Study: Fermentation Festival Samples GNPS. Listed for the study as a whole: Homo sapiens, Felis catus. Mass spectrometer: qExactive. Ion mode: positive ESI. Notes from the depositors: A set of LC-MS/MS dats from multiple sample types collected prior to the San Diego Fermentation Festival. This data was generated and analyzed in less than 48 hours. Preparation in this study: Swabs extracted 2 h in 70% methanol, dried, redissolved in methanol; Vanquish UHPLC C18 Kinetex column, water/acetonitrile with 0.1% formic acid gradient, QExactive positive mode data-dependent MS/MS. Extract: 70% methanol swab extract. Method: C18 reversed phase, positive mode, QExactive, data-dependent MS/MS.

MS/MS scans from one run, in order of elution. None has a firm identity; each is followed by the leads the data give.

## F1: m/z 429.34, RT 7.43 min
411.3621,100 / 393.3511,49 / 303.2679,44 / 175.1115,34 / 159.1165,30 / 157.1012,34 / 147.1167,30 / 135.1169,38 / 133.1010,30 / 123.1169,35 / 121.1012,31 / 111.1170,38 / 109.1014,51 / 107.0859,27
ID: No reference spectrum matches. No formula scored well. Small ions: 159.1165 C12H15+, 157.1012 C12H13+, 147.1167 C11H15+, 135.1169 C10H15+, 133.1010 C10H13+, 123.1169 C9H15+, 121.1012 C9H13+, 111.1170 C8H15+, 109.1014 C8H13+, 107.0859 C8H11+.

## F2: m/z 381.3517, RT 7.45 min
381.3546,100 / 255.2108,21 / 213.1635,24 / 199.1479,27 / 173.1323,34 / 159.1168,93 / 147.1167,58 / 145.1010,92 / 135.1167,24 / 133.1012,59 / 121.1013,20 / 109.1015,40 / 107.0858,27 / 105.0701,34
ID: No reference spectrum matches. No formula scored well. Small ions: 173.1323 C13H17+, 159.1168 C12H15+, 147.1167 C11H15+, 145.1010 C11H13+, 135.1167 C10H15+, 133.1012 C10H13+, 121.1013 C9H13+, 109.1015 C8H13+, 107.0858 C8H11+, 105.0701 C8H9+.

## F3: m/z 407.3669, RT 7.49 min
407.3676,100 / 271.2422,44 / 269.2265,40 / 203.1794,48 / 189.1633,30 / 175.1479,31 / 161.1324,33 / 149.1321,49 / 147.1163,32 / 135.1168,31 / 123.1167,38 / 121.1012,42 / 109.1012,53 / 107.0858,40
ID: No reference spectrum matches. No formula scored well. Small ions: 161.1324 C12H17+, 149.1321 C11H17+, 147.1163 C11H15+, 135.1168 C10H15+, 123.1167 C9H15+, 121.1012 C9H13+, 109.1012 C8H13+, 107.0858 C8H11+.

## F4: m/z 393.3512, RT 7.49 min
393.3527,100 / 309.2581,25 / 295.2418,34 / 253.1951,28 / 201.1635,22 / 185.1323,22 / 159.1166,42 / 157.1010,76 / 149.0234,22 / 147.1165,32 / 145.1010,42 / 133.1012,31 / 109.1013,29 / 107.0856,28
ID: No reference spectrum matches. No formula scored well. Small ions: 159.1166 C12H15+, 157.1010 C12H13+, 147.1165 C11H15+, 145.1010 C11H13+, 133.1012 C10H13+, 109.1013 C8H13+, 107.0856 C8H11+.

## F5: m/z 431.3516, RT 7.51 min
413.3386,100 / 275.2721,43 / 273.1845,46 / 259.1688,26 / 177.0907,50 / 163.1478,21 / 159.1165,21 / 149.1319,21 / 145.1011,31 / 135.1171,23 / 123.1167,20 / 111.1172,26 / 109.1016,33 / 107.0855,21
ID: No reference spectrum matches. No formula scored well. Small ions: 163.1478 C12H19+, 159.1165 C12H15+, 149.1319 C11H17+, 145.1011 C11H13+, 135.1171 C10H15+, 123.1167 C9H15+, 111.1172 C8H15+, 109.1016 C8H13+, 107.0855 C8H11+.

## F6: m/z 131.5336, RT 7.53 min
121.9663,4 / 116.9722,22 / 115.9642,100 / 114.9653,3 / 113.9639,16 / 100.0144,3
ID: Likely inorganic or metal-containing ion.

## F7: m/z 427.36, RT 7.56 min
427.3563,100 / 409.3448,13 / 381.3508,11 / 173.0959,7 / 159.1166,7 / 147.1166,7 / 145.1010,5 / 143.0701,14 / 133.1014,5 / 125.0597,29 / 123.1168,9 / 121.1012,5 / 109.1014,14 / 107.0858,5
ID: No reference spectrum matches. No formula scored well. Small ions: 159.1166 C12H15+, 147.1166 C11H15+, 145.1010 C11H13+, 143.0701 C7H11O3+, 133.1014 C10H13+, 125.0597 C7H9O2+, 123.1168 C9H15+, 121.1012 C9H13+, 109.1014 C8H13+, 107.0858 C8H11+.

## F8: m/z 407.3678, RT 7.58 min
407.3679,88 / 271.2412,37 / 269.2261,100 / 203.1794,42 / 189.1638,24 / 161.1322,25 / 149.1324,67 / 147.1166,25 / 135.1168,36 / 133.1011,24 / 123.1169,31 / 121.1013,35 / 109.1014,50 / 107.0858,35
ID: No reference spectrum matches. No formula scored well. Small ions: 161.1322 C12H17+, 149.1324 C11H17+, 147.1166 C11H15+, 135.1168 C10H15+, 133.1011 C10H13+, 123.1169 C9H15+, 121.1013 C9H13+, 109.1014 C8H13+, 107.0858 C8H11+.
